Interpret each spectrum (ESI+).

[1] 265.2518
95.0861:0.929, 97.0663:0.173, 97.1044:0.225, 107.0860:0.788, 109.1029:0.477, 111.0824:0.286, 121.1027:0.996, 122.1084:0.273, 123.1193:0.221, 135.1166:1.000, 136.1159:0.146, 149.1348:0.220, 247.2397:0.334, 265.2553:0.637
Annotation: Best ion formula, uncertain: C18H33O+. It comes off at 7.2 min.
Peak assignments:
  m/z 265.2553 C18H33O+ (precursor)
  m/z 135.1166 C10H15+
  m/z 121.1027 C9H13+
  m/z 107.0860 C8H11+
  m/z 97.0663 C6H9O+
  m/z 95.0861 C7H11+

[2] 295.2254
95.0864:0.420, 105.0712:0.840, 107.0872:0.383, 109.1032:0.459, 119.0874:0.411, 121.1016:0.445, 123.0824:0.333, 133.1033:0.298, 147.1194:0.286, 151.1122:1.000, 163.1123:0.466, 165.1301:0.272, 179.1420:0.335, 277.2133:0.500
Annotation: The ion is C18H31O3+. It comes off at 6.2 min.

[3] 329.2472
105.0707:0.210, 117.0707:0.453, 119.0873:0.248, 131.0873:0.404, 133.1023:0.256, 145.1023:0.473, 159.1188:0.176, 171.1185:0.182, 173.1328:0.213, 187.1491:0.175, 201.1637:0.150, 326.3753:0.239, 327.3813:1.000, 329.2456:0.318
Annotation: The ion is C22H33O2+. It comes off at 6.2 min.

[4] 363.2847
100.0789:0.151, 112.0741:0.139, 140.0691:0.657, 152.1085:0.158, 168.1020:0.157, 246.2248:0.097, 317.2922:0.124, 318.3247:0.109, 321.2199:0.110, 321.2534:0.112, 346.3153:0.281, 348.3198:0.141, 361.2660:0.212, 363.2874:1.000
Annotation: Best ion formula, uncertain: C23H39O3+. A better scan would help confirm this. Some main peaks are unassigned, so the spectrum may be mixed. It comes off at 7.5 min.

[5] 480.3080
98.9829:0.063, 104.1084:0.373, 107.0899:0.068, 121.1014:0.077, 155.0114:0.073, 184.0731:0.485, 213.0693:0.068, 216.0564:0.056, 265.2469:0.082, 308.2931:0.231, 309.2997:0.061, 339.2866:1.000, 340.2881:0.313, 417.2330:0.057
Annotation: The ion is C23H47NO7P+. It comes off at 6.0 min.

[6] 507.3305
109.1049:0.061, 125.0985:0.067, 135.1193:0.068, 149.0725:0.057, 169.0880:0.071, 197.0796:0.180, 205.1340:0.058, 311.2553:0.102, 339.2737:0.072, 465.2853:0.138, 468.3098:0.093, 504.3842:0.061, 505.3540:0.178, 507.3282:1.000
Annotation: Best ion formula, uncertain: C29H47O7+. It comes off at 7.7 min.

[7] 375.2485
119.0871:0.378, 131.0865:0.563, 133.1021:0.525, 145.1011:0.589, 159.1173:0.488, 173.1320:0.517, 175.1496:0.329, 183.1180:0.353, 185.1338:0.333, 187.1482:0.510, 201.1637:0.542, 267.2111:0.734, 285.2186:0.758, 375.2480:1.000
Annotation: By mass alone: 159.1173 C12H15+, 133.1021 C10H13+, 131.0865 C10H11+. It comes off at 6.5 min.

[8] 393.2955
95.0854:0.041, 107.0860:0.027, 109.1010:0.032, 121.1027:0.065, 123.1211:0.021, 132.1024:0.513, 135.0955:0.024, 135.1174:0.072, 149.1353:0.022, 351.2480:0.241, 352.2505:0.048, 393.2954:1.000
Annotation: By mass alone: 135.1174 C10H15+, 121.1027 C9H13+, 107.0860 C8H11+. It comes off at 7.5 min.

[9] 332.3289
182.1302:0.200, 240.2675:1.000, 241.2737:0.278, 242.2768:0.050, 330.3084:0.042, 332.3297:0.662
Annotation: [M]+ of C23H42N; a weak lead is Benzyl-dimethyl-tetradecylammonium, CCCCCCCCCCCCCC[N+](C)(C)Cc1ccccc1 or something close to it. A better scan would help confirm this. It comes off at 6.1 min.
Chance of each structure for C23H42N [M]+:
  Benzyl-dimethyl-tetradecylammonium, CCCCCCCCCCCCCC[N+](C)(C)Cc1ccccc1 (0.54)
  something else (0.46)
Peak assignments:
  m/z 332.3297 C23H42N+ (precursor)
  m/z 240.2675 C16H34N+ (loss of C7H8)

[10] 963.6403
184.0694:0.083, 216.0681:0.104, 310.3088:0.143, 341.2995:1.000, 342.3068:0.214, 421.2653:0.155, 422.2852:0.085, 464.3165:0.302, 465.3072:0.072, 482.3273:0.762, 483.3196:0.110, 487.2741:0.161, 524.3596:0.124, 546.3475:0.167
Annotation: Best ion formula, uncertain: C46H97N2O14P2+. A better scan would help confirm this. It comes off at 6.4 min.
Peak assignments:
  m/z 310.3088 C20H40NO+

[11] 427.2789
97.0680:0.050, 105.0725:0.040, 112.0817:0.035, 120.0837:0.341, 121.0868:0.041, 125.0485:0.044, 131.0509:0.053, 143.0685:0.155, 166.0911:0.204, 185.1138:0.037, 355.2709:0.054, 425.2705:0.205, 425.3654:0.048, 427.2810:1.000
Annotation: Best ion formula, uncertain: C25H40NaO4+. Another ion of the same compound would help confirm this. It comes off at 6.9 min.

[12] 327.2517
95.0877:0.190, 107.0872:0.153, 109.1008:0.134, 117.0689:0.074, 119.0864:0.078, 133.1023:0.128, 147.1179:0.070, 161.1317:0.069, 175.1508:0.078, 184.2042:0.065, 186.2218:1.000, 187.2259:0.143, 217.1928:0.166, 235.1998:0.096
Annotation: Best ion formula, uncertain: C19H35O4+. Another ion of the same compound would help confirm this. It comes off at 6.3 min.

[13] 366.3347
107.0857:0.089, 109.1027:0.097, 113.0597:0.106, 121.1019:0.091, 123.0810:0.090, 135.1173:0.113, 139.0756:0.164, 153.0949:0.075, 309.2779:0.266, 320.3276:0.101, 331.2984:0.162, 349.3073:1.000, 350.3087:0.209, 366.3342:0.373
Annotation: Mass differences fit H2O + NH3 to 331.2984. By mass alone: 135.1173 C10H15+, 121.1019 C9H13+, 109.1027 C8H13+, 107.0857 C8H11+. It comes off at 6.2 min.

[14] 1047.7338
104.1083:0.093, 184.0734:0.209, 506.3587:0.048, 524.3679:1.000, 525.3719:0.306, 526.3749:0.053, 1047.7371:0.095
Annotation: The ion is C52H109N2O14P2+. Some main peaks are unassigned, so the spectrum may be mixed. It comes off at 6.4 min.

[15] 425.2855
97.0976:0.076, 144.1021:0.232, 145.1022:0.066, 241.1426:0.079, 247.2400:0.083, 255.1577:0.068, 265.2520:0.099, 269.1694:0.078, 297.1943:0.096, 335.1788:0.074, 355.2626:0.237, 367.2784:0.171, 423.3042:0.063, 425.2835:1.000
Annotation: By mass alone: 145.1022 C11H13+. It comes off at 6.0 min.

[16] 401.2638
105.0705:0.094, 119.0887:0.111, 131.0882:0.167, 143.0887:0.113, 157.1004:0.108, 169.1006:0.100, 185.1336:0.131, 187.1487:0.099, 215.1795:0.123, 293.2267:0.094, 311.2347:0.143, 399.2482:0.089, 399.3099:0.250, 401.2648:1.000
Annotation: By mass alone: 105.0705 C8H9+. It comes off at 6.9 min.

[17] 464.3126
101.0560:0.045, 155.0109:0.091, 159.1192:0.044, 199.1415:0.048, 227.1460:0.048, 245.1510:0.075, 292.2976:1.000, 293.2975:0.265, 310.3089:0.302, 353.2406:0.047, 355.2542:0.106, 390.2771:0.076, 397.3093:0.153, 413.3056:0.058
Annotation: Ion C23H47NO6P+, likely [M+H]+ of C23H46NO6P; structure open. It comes off at 6.2 min.

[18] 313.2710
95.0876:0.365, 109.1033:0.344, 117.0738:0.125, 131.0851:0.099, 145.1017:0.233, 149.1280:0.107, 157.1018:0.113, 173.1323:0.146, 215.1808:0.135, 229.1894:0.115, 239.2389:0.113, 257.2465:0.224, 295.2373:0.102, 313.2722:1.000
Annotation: The ion is C19H37O3+. A better scan would help confirm this. It comes off at 7.0 min.

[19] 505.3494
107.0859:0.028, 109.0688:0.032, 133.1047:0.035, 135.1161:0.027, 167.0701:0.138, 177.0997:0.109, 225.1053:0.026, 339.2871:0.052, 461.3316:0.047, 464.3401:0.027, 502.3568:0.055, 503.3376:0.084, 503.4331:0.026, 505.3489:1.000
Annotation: Best ion formula, uncertain: C30H49O6+. It comes off at 7.8 min.

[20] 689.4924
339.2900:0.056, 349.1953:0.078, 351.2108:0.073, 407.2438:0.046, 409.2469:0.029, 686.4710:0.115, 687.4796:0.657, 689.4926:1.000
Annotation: Best ion formula, uncertain: C39H70NaO8+. It comes off at 7.8 min.

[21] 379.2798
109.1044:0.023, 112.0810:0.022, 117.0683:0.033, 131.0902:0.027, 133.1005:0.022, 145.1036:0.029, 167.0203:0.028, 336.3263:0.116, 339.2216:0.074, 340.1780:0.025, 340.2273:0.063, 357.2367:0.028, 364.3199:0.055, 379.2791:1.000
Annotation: The ion is C21H40NaO4+. Another ion of the same compound would help confirm this. It comes off at 7.2 min.

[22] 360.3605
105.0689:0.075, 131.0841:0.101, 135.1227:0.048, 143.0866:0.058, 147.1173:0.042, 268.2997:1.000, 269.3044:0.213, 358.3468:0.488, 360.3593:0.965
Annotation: Formula candidates: C25H46N+ (48% of fragment height). Assuming C25H46N+: fragment formulas: 268.2997 C18H38N+, 147.1173 C11H15+, 105.0689 C8H9+. It comes off at 6.5 min.

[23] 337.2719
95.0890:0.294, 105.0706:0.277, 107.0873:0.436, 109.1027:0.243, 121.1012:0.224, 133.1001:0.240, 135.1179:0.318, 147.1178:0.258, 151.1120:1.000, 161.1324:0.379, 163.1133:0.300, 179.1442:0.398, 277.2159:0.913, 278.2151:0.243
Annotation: Tentatively the lipid FA 21:3;O (C21H36O3, [M+H]+). It comes off at 7.5 min.
Peak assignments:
  m/z 277.2159 C18H29O2+ (loss of C3H8O)
  m/z 179.1442 C12H19O+
  m/z 163.1133 C11H15O+
  m/z 161.1324 C12H17+
  m/z 151.1120 C10H15O+
  m/z 147.1178 C11H15+
  m/z 135.1179 C10H15+
  m/z 133.1001 C10H13+
  m/z 121.1012 C9H13+
  m/z 109.1027 C8H13+
  m/z 105.0706 C8H9+

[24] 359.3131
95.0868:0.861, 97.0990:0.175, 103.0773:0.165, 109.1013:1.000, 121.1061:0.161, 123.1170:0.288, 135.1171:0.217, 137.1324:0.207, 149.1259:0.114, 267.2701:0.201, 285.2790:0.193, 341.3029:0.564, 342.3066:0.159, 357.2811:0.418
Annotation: Tentatively the lipid MG 18:0 (C21H42O4, [M+H]+). It comes off at 7.7 min.
Peak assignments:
  m/z 341.3029 C21H41O3+ (loss of H2O)
  m/z 285.2790 C18H37O2+ (loss of C3H6O2)
  m/z 267.2701 C18H35O+ (loss of C3H8O3)
  m/z 137.1324 C10H17+
  m/z 135.1171 C10H15+
  m/z 123.1170 C9H15+
  m/z 109.1013 C8H13+
  m/z 95.0868 C7H11+

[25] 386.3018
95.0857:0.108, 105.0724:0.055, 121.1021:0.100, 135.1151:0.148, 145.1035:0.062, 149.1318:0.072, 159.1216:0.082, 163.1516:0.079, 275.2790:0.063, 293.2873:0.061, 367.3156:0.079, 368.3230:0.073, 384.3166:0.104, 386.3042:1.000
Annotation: By mass alone: 121.1021 C9H13+, 95.0857 C7H11+. It comes off at 7.8 min.

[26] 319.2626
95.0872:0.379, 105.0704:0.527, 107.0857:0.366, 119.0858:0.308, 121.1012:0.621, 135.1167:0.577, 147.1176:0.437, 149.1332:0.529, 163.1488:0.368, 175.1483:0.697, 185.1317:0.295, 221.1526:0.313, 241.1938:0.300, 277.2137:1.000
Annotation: The ion is C21H35O2+. It comes off at 7.8 min.
Peak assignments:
  m/z 241.1938 C18H25+ (loss of C3H10O2)
  m/z 221.1526 C14H21O2+ (loss of C7H14)
  m/z 175.1483 C13H19+
  m/z 163.1488 C12H19+
  m/z 149.1332 C11H17+
  m/z 147.1176 C11H15+
  m/z 135.1167 C10H15+
  m/z 121.1012 C9H13+
  m/z 119.0858 C9H11+
  m/z 107.0857 C8H11+
  m/z 105.0704 C8H9+
  m/z 95.0872 C7H11+

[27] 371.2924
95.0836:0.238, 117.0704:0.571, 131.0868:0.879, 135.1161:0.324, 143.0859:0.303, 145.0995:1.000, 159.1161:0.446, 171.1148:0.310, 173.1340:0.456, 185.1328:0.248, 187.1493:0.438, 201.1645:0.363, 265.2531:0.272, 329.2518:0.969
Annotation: The ion is C25H39O2+. It comes off at 7.4 min.
Peak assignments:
  m/z 265.2531 C18H33O+
  m/z 201.1645 C15H21+
  m/z 187.1493 C14H19+
  m/z 185.1328 C14H17+
  m/z 173.1340 C13H17+
  m/z 159.1161 C12H15+
  m/z 143.0859 C11H11+
  m/z 135.1161 C10H15+
  m/z 131.0868 C10H11+
  m/z 117.0704 C9H9+

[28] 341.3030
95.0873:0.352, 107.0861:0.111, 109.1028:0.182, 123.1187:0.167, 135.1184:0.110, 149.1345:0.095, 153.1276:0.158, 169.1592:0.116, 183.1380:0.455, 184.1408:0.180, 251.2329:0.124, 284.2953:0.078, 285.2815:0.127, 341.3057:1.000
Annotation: Best ion formula, uncertain: C21H41O3+. A better scan would help confirm this. It comes off at 7.6 min.

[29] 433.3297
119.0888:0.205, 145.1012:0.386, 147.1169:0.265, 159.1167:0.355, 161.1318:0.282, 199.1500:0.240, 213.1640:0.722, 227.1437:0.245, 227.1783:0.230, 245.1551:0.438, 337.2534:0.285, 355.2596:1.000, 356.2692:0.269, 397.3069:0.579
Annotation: The ion is C27H45O4+. Class: Steroids and steroid derivatives. It comes off at 6.2 min.
Chance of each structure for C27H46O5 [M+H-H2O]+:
  CC(C)OC(=O)CCC(C)C1CCC2C3C(O)CC4CC(O)CCC4(C)C3CC(O)C12C (0.39)
  CCCOC(=O)CCC(C)C1CCC2C3C(O)CC4CC(O)CCC4(C)C3CC(O)C12C (0.12)
  CC(C)OC1CC2CC(O)CCC2(C)C2CC(O)C3(C)C(C(C)CCC(=O)O)CCC3C12 (0.04)
  CC(C)OC1CCC2(C)C(C1)CC(O)C1C2CC(O)C2(C)C(C(C)CCC(=O)O)CCC12 (0.04)
  something else (0.41)
Peak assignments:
  m/z 337.2534 C24H33O+ (loss of C3H12O3)
  m/z 245.1551 C16H21O2+
  m/z 227.1783 C17H23+
  m/z 227.1437 C16H19O+
  m/z 213.1640 C16H21+
  m/z 199.1500 C15H19+
  m/z 161.1318 C12H17+
  m/z 159.1167 C12H15+
  m/z 147.1169 C11H15+
  m/z 145.1012 C11H13+

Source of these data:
Source given for the study: animalia
Instrument: maXis
Preparation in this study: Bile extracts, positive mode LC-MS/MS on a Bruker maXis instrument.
Method: positive mode LC-MS/MS, maXis
Material: bile
Title: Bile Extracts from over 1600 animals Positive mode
Tags: Bile Acids, Animals, Bile Salts
